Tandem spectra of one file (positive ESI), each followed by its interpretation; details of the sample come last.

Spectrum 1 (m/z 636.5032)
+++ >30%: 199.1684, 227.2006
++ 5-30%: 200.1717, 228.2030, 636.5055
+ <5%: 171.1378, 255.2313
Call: [M+NH4]+ of C34H66O9; probably CCCCCCCCCCCC(=O)OCCOCCOCCOCCOCCOCCOC(=O)CCCCCCCCC or a near isomer. Estimated probability 0.73. RT 7.1 min.
Annotated peaks: 171.1378 C10H19O2+ | 199.1684 C12H23O2+ | 227.2006 C14H27O2+ | 255.2313 C16H31O2+ | 636.5055 C34H70NO9+ precursor
Candidates for C34H66O9 [M+NH4]+, with the chance of each: CCCCCCCCCCCC(=O)OCCOCCOCCOCCOCCOCCOC(=O)CCCCCCCCC, p=73% | not listed, p=27%

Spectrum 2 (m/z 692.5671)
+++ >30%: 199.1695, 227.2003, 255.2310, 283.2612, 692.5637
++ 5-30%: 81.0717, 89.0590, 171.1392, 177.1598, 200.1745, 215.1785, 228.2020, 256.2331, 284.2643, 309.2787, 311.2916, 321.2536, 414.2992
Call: C38H78NO9+; most likely C38H74O9 as [M+NH4]+. No structure assigned. Estimated probability 0.88. RT 8.2 min.
Annotated peaks: 199.1695 C12H23O2+ | 215.1785 C16H23+ | 227.2003 C14H27O2+ | 255.2310 C16H31O2+ | 283.2612 C18H35O2+ | 309.2787 C20H37O2+ | 311.2916 C20H39O2+ | 692.5637 C38H78NO9+ precursor
Candidates for C38H74O9 [M+NH4]+, with the chance of each: CCCCCCCCCCCCCC(=O)OCCOCCOCCOCCOCCOCCOC(=O)CCCCCCCCCCC (in silico), p=22% | not listed, p=78%

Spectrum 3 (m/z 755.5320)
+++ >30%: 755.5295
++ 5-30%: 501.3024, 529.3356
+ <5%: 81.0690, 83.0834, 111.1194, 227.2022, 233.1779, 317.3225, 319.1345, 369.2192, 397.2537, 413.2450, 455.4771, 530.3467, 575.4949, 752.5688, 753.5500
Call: Tentatively the lipid PE 36:5 (C41H72NO8P, [M+NH4]+). RT 7.9 min.

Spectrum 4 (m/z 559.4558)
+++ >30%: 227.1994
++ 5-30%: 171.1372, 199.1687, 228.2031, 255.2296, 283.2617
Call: Ion formula probably C32H63O7+. Estimated probability 0.51. RT 8.0 min.
Annotated peaks: 171.1372 C10H19O2+ | 199.1687 C12H23O2+ | 227.1994 C14H27O2+ | 255.2296 C16H31O2+ | 283.2617 C18H35O2+
Candidates for C32H62O7 [M+H]+, with the chance of each: CCCCCCCCCCCC(=O)OCCOCCOCCOCCOC(=O)CCCCCCCCCCC, p=43% | not listed, p=57%

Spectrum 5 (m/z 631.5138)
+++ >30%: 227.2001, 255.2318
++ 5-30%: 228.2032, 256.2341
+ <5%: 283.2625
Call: Candidate ion formulas, none certain: C36H71O8+ 0.71. The first would be C36H70O8 as [M+H]+. If C36H71O8+: fragments: 283.2625 C18H35O2+, 255.2318 C16H31O2+, 227.2001 C14H27O2+. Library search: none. RT 8.2 min.

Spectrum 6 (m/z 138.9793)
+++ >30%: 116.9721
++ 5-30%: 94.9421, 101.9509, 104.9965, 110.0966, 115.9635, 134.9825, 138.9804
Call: Reads as inorganic or metal-containing ion. Estimated probability 0.65. RT 12.7 min.

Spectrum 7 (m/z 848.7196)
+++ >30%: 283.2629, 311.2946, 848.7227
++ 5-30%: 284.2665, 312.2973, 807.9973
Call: [M+NH4]+ of C48H94O10; a weak lead is CCCCCCCCCCCCCCCCCC(=O)OCCOCCOCCOCCOCCOCCOCCOC(=O)CCCCCCCCCCCCCCC or something close to it. Class: Glycerolipids. Estimated probability 0.53. RT 11.8 min.
Annotated peaks: 283.2629 C18H35O2+ | 311.2946 C20H39O2+ | 848.7227 C48H98NO10+ precursor
Candidates for C48H94O10 [M+NH4]+, with the chance of each: CCCCCCCCCCCCCCCCCC(=O)OCCOCCOCCOCCOCCOCCOCCOC(=O)CCCCCCCCCCCCCCC, p=49% | not listed, p=51%

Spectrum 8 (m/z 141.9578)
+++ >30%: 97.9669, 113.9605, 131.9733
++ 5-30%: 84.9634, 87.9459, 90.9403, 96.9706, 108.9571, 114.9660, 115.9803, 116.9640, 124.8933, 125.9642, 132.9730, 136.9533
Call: Reads as inorganic or metal-containing ion. Estimated probability 0.80. RT 13.0 min.

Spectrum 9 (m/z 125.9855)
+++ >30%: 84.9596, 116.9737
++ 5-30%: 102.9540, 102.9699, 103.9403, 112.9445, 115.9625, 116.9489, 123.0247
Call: Reads as inorganic or metal-containing ion. Estimated probability 0.80. RT 12.7 min.

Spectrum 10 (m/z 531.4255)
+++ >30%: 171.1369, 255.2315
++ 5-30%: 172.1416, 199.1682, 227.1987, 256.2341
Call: Ion formula probably C30H59O7+. Estimated probability 0.59. RT 7.5 min.
Annotated peaks: 171.1369 C10H19O2+ | 199.1682 C12H23O2+ | 227.1987 C14H27O2+ | 255.2315 C16H31O2+
Candidates for C30H58O7 [M+H]+, with the chance of each: CCCCCCCCCCCC(=O)OCCOCCOCCOCCOC(=O)CCCCCCCCC, p=48% | not listed, p=52%

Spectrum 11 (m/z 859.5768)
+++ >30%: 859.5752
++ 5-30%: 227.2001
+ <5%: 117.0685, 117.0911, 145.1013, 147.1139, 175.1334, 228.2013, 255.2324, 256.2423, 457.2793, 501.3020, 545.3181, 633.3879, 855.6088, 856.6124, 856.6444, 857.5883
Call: Small ions: 145.1013 C11H13+, 117.0911 C6H13O2+. No formula scored well. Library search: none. RT 7.0 min.

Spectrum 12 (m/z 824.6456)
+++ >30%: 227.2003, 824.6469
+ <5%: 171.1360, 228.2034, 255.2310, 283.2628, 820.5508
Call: C44H90NO12+; most likely C44H86O12 as [M+NH4]+. No structure assigned. Estimated probability 0.77. RT 7.2 min.
Annotated peaks: 227.2003 C14H27O2+ | 255.2310 C16H31O2+ | 283.2628 C18H35O2+ | 824.6469 C44H90NO12+ precursor
Candidates for C44H86O12 [M+NH4]+, with the chance of each: CCCCCCCCCCCCCC(=O)OCCOCCOCCOCCOCCOCCOCCOCCOCCOC(=O)CCCCCCCCCCC (in silico), p=19% | not listed, p=81%

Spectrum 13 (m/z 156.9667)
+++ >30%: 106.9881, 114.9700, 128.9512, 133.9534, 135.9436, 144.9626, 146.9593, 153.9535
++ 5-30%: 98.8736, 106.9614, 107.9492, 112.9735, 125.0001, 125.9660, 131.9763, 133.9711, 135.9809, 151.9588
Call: Reads as inorganic or metal-containing ion. Estimated probability 0.80. RT 10.7 min.

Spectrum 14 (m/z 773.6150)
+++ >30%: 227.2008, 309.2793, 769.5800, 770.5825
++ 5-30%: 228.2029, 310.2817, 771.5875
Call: Ion formula probably C44H85O10+. RT 8.5 min.

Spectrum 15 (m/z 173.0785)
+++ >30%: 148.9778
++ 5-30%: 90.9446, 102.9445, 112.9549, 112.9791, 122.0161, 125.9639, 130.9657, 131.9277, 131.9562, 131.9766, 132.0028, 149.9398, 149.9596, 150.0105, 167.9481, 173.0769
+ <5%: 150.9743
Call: Reads as inorganic or metal-containing ion. A better scan would help confirm this. Estimated probability 0.75. RT 11.0 min.

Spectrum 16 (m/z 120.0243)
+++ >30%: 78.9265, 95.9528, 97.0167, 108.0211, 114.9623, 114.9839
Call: Reads as inorganic or metal-containing ion. Estimated probability 0.65. RT 12.6 min.

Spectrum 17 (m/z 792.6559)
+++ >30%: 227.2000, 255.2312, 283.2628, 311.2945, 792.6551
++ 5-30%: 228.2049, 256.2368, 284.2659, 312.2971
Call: [M+NH4]+ of C44H86O10; a weak lead is CCCCCCCCCCCCCCCCCC(=O)OCCOCCOCCOCCOCCOCCOCCOC(=O)CCCCCCCCCCC or something close to it. Class: Glycerolipids. Estimated probability 0.58. RT 9.0 min.
Annotated peaks: 227.2000 C14H27O2+ | 255.2312 C16H31O2+ | 283.2628 C18H35O2+ | 311.2945 C20H39O2+ | 792.6551 C44H90NO10+ precursor
Candidates for C44H86O10 [M+NH4]+, with the chance of each: CCCCCCCCCCCCCCCCCC(=O)OCCOCCOCCOCCOCCOCCOCCOC(=O)CCCCCCCCCCC, p=58% | not listed, p=42%

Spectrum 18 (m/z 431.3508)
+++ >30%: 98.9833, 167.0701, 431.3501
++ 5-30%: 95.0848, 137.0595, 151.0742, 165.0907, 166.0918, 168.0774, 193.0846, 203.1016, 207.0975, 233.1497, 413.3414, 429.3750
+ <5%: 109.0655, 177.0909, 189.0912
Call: Small ions: 167.0701 C9H11O3+, 95.0848 C7H11+. No formula scored well. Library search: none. RT 8.2 min.

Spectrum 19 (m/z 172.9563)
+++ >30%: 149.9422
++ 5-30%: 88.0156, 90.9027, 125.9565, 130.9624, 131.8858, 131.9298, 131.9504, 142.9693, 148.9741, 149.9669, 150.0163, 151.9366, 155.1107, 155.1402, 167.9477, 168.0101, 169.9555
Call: Reads as inorganic or metal-containing ion. Estimated probability 0.80. RT 11.3 min.

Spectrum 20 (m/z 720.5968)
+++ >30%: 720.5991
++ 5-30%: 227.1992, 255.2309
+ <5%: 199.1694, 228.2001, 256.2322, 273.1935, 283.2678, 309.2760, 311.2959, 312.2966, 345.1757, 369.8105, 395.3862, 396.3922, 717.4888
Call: Candidate ion formulas, none certain: C40H82NO9+ 0.51. The first would be C40H81NO9 as [M+H]+. If C40H82NO9+: fragments: 395.3862 C26H51O2+, 309.2760 C20H37O2+, 255.2309 C16H31O2+, 227.1992 C14H27O2+, 199.1694 C12H23O2+. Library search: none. RT 8.1 min.

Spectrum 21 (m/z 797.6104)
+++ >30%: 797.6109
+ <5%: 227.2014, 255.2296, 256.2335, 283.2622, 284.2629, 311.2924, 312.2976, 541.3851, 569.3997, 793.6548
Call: Ion formula probably C44H86NaO10+. This ion alone may not settle the call. RT 8.9 min.

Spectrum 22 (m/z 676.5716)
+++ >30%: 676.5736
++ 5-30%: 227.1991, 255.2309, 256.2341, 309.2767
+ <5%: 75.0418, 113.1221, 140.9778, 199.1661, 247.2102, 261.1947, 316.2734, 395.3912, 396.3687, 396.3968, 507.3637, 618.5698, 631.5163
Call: No formula scored well. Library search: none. RT 8.3 min.

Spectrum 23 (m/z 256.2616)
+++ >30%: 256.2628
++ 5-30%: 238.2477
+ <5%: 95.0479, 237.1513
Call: Ion formula probably C16H34NO+. A better scan would help confirm this. RT 11.9 min.

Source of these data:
Organism or sample type: Homo sapiens
MS platform: maXis
Study design: Fecal swab extracts from American Gut participants were profiled by untargeted LC-MS/MS. The design compares people who eat more than 30 types of plants per week with those who eat fewer than 10.
Sample: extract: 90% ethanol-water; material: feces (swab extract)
Project: AMG Veg 500 09222016
